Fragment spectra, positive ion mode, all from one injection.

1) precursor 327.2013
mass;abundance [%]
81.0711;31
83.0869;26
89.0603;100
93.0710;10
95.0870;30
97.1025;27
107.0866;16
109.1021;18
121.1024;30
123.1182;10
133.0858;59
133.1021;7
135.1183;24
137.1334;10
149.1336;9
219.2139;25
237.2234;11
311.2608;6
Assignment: Ion formula C14H31O8+; adduct and structure open. This scan alone may not settle the call. tR 0.4 min.

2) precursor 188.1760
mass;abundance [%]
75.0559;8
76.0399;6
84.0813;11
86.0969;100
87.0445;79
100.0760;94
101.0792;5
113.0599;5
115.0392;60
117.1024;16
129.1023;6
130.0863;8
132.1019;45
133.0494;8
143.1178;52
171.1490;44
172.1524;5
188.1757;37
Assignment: C9H22N3O+; most likely C9H21N3O as [M+H]+. No structure assigned. tR 0.6 min.
Structure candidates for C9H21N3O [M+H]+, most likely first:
N1-Acetylspermidine, CC(=O)NCCCNCCCCN: 7%
N8-Acetylspermidine, CC(=O)NCCCCNCCCN: 4%
something else: 89%
Fragment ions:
188.1757 C9H22N3O+ precursor
171.1490 C9H19N2O+ (NH3 lost)
143.1178 C7H15N2O+ (C2H7N lost)
129.1023 C6H13N2O+ (C3H9N lost)
117.1024 C5H13N2O+ (C4H9N lost)
100.0760 C5H10NO+ (C4H12N2 lost)
86.0969 C5H12N+
84.0813 C5H10N+
75.0559 C2H7N2O+

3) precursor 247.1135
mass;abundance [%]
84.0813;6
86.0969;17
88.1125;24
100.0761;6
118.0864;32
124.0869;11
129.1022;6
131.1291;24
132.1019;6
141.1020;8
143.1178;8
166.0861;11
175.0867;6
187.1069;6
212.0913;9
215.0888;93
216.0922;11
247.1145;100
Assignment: Mass differences fit CH4O to 215.0888. Low-mass fragments fit 86.0969 C5H12N+, 84.0813 C5H10N+. Possible markers: 86.0969 (leucine or isoleucine immonium). Formula: undetermined. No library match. tR 0.5 min.

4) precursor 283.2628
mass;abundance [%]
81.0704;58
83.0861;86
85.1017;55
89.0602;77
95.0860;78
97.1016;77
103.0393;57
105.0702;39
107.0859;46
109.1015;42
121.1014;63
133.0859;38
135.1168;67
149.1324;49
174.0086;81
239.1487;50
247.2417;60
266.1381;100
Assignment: Mass differences fit 2 H2O to 247.2417. Low-mass fragments fit 109.1015 C8H13+, 97.1016 C7H13+, 95.0860 C7H11+, 89.0602 C4H9O2+, 85.1017 C6H13+, 83.0861 C6H11+, 81.0704 C6H9+. Possible markers: 89.0602 (polyethylene glycol unit). Formula: undetermined. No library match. tR 0.7 min.

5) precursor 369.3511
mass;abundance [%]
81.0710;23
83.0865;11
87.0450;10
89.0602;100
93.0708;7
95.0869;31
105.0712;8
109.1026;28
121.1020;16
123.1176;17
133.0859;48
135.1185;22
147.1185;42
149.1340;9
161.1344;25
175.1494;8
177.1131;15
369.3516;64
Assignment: Low-mass fragments fit 123.1176 C9H15+, 93.0708 C7H9+, 89.0602 C4H9O2+, 87.0450 C4H7O2+, 83.0865 C6H11+. Possible markers: 89.0602 (polyethylene glycol unit). Formula: undetermined. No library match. tR 0.5 min.

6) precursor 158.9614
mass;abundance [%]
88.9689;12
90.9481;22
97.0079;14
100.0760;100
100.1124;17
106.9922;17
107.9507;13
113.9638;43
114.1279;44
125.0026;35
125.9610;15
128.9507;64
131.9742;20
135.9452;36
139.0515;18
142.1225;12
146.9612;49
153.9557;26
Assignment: Reads as inorganic or metal-containing ion. tR 0.6 min.

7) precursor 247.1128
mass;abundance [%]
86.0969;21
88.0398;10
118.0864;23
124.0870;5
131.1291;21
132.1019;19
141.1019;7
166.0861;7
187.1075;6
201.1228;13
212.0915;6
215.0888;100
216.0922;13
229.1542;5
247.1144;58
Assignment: Low-mass fragments fit 118.0864 C5H12NO2+, 88.0398 C3H6NO2+, 86.0969 C5H12N+. Possible markers: 86.0969 (leucine or isoleucine immonium). Formula: undetermined. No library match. tR 0.7 min.

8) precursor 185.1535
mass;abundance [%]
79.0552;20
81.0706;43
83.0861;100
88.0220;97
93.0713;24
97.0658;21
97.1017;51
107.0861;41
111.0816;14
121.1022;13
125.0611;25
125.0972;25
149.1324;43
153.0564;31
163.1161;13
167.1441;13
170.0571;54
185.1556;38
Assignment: C11H21O2+; most likely C11H20O2 as [M+H]+. No structure assigned. tR 0.5 min.
Fragment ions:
185.1556 C11H21O2+ precursor
167.1441 C11H19O+ (H2O lost)
149.1324 C11H17+ (2 H2O lost)
125.0972 C8H13O+ (C3H8O lost)
111.0816 C7H11O+ (C4H10O lost)
107.0861 C8H11+ (C3H10O2 lost)
97.1017 C7H13+ (C4H8O2 lost)
97.0658 C6H9O+ (C5H12O lost)
83.0861 C6H11+
81.0706 C6H9+
79.0552 C6H7+

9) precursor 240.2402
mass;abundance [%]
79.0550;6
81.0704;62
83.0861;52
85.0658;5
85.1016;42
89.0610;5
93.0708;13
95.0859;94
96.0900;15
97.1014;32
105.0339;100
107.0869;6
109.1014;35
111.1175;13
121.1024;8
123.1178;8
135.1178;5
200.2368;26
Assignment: C16H31O+; most likely C16H32O2 as [M+H-H2O]+. No structure assigned. Likely class: Fatty Acyls. The selected precursor is its M+1 isotope peak. tR 0.5 min.

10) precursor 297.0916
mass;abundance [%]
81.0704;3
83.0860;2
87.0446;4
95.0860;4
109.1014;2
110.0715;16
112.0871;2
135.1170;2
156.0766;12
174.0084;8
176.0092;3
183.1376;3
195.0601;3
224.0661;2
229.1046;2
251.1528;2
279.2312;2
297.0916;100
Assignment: Low-mass fragments fit 135.1170 C10H15+, 109.1014 C8H13+, 95.0860 C7H11+, 87.0446 C4H7O2+, 83.0860 C6H11+, 81.0704 C6H9+. Formula: undetermined. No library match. tR 0.7 min.

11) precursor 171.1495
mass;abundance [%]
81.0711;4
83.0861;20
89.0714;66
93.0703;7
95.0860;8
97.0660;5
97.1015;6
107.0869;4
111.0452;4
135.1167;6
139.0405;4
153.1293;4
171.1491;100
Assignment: C9H19N2O+; most likely C9H18N2O as [M+H]+. No structure assigned. tR 0.4 min.
Structure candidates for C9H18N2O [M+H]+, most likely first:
3-Cyclohexyl-1,1-dimethylurea, CN(C)C(=O)NC1CCCCC1: 25%
1-Cyclohexyl-3-ethylurea, CCNC(=O)NC1CCCCC1: 5%
something else: 70%
Fragment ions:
171.1491 C9H19N2O+ precursor
97.1015 C7H13+ (C2H6N2O lost)
95.0860 C7H11+ (C2H8N2O lost)
93.0703 C7H9+ (C2H10N2O lost)
89.0714 C3H9N2O+ (C6H10 lost)
83.0861 C6H11+ (C3H8N2O lost)

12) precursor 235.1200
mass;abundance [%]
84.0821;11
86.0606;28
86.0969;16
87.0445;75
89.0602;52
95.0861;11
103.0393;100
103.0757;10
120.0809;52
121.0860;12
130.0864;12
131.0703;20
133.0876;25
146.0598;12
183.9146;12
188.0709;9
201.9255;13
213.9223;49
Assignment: Low-mass fragments fit 120.0809 C8H10N+, 103.0757 C5H11O2+, 95.0861 C7H11+, 89.0602 C4H9O2+, 87.0445 C4H7O2+, 86.0969 C5H12N+, 86.0606 C4H8NO+. Possible markers: 120.0809 (phenylalanine immonium), 89.0602 (polyethylene glycol unit), 86.0969 (leucine or isoleucine immonium). Formula: undetermined. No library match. tR 0.6 min.

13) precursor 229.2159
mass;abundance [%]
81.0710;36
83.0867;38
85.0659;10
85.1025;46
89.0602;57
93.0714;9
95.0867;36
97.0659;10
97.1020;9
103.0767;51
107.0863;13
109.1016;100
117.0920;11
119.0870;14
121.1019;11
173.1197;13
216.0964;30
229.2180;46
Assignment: A weak lead: FA 14:0, C14H28O2, [M+H]+. tR 0.5 min.
Fragment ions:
229.2180 C14H29O2+ precursor
117.0920 C6H13O2+
109.1016 C8H13+
107.0863 C8H11+
97.1020 C7H13+
97.0659 C6H9O+
85.0659 C5H9O+
83.0867 C6H11+
81.0710 C6H9+

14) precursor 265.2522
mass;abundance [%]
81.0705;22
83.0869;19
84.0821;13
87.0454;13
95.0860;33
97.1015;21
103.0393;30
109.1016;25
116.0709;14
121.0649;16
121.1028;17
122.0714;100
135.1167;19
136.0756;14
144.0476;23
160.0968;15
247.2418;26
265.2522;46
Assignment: Mass differences fit H2O to 247.2418. Low-mass fragments fit 135.1167 C10H15+, 109.1016 C8H13+, 97.1015 C7H13+, 95.0860 C7H11+, 81.0705 C6H9+. Formula: undetermined. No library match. tR 0.6 min.

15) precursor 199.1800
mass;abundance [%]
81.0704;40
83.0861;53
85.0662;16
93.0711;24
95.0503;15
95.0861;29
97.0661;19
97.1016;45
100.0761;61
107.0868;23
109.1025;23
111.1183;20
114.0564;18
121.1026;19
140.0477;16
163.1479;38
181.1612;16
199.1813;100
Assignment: Tentative composition C11H23N2O+. The call may need more than this one scan. tR 0.4 min.
Structure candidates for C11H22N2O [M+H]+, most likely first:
Cycluron, CN(C)C(=O)NC1CCCCCCC1: 16%
something else: 84%
Fragment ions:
199.1813 C11H23N2O+ precursor
100.0761 C5H10NO+ (C6H13N lost)
97.1016 C7H13+
95.0861 C7H11+
95.0503 C6H7O+
83.0861 C6H11+
81.0704 C6H9+

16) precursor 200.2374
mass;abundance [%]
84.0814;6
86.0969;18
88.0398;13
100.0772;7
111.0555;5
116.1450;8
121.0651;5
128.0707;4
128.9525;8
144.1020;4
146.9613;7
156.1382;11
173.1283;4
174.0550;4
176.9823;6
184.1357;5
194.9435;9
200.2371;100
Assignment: Reads as inorganic or metal-containing ion. This scan alone may not settle the call. tR 0.6 min.

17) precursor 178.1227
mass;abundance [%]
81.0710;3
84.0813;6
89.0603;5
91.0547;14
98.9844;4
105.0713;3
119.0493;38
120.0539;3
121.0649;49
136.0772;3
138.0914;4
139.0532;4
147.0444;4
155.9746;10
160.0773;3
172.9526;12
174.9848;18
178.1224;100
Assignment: C11H16NO+; most likely C11H15NO as [M+H]+. No structure assigned. tR 0.7 min.
Fragment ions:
178.1224 C11H16NO+ precursor
138.0914 C8H12NO+ (C3H4 lost)
121.0649 C8H9O+ (C3H7N lost)
119.0493 C8H7O+ (C3H9N lost)
91.0547 C7H7+ (C4H9NO lost)
84.0813 C5H10N+ (C6H6O lost)
81.0710 C6H9+ (C5H7NO lost)

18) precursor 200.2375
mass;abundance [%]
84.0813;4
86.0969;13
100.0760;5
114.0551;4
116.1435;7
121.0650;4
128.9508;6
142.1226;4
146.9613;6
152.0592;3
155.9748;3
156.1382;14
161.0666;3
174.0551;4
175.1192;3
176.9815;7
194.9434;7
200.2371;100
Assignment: Reads as inorganic or metal-containing ion. This scan alone may not settle the call. tR 0.7 min.

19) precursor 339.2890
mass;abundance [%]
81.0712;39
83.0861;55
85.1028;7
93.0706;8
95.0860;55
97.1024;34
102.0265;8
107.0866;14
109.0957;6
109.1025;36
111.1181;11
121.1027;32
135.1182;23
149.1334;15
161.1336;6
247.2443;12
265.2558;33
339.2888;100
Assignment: Ion formula C21H39O3+; adduct and structure open. This ion alone may not settle the call. tR 0.4 min.

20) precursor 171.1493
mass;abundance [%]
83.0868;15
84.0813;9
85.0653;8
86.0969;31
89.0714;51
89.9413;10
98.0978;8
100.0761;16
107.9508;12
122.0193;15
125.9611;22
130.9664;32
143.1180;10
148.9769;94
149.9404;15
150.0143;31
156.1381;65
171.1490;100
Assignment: Tentative composition C9H19N2O+. tR 0.7 min.

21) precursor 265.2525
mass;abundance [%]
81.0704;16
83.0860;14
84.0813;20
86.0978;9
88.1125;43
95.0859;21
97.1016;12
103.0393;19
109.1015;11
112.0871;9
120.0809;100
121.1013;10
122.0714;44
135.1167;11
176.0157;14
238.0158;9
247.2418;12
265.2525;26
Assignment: Mass differences fit H2O to 247.2418. Low-mass fragments fit 135.1167 C10H15+, 109.1015 C8H13+, 97.1016 C7H13+, 95.0859 C7H11+, 83.0860 C6H11+, 81.0704 C6H9+. Formula: undetermined. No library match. tR 0.5 min.

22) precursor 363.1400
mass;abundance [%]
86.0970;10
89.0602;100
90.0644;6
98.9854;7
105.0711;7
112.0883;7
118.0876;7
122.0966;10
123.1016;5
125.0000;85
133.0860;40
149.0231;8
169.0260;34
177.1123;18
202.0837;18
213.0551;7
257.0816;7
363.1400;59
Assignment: Tentatively hexaethylene glycol monophosphate, O=P(O)(O)OCCOCCOCCOCCOCCOCCO (C12H27O10P, [M+H]+). Likely class: Organic phosphoric acids and derivatives. tR 0.7 min.
Structure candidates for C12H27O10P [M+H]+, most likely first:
hexaethylene glycol monophosphate, O=P(O)(O)OCCOCCOCCOCCOCCOCCO: 60%
bis[2-[2-(2-hydroxyethoxy)ethoxy]ethyl] hydrogen phosphate, O=P(O)(OCCOCCOCCO)OCCOCCOCCO: 10%
something else: 30%
Fragment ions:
363.1400 C12H28O10P+ precursor
177.1123 C8H17O4+
169.0260 C4H10O5P+
149.0231 C8H5O3+
125.0000 C2H6O4P+
89.0602 C4H9O2+

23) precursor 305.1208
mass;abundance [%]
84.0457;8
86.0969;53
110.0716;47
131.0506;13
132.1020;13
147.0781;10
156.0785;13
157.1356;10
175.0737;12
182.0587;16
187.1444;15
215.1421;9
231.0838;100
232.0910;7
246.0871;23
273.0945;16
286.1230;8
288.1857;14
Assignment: Mass differences fit CH4O to 273.0945. Low-mass fragments fit 86.0969 C5H12N+. Possible markers: 86.0969 (leucine or isoleucine immonium). Formula: undetermined. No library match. tR 0.6 min.

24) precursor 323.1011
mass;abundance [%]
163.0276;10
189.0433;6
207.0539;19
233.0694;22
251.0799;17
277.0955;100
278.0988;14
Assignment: Reads as metal adduct ion. tR 0.7 min.

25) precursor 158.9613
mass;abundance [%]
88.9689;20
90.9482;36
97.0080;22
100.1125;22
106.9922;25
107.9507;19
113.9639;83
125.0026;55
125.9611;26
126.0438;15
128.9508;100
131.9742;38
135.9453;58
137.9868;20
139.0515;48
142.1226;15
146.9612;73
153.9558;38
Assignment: Reads as inorganic or metal-containing ion. tR 0.7 min.

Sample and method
Sample origin: Homo sapiens
MS platform: Q Exactive
Study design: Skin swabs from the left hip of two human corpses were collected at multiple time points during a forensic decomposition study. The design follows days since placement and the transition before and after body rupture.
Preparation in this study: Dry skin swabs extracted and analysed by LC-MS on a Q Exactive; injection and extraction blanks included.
Sample: clinical group: post rupture; time: 14 days since placement; material: skin swab, left hip (dry swab)
Project: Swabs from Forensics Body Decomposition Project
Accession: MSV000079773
